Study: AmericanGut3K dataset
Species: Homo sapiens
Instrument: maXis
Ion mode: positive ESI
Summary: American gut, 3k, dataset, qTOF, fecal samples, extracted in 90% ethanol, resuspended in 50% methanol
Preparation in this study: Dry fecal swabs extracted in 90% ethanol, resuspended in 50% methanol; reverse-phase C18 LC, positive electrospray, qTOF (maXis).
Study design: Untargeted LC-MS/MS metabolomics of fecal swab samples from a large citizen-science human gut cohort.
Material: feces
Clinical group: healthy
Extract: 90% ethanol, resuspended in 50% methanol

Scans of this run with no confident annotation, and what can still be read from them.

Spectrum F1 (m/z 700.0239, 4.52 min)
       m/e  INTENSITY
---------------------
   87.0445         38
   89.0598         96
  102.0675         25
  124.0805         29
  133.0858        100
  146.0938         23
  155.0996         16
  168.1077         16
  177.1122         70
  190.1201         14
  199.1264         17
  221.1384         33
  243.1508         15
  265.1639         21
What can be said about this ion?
Fragments with one fitting formula: 89.0598 C4H9O2+, 87.0445 C4H7O2+. Possible markers: 89.0598 (polyethylene glycol unit).

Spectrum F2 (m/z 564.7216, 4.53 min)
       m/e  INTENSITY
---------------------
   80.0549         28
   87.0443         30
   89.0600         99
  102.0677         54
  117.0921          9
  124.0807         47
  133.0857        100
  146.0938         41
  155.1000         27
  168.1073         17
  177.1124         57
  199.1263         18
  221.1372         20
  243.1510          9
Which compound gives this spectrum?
Fragments with one fitting formula: 89.0600 C4H9O2+, 87.0443 C4H7O2+. Possible markers: 89.0600 (polyethylene glycol unit).

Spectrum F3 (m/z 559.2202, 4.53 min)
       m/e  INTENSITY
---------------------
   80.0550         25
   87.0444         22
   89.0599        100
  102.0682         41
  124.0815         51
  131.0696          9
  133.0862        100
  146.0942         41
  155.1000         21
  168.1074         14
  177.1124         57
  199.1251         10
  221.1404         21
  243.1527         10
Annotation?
Fragments with one fitting formula: 89.0599 C4H9O2+, 87.0444 C4H7O2+. Possible markers: 89.0599 (polyethylene glycol unit).
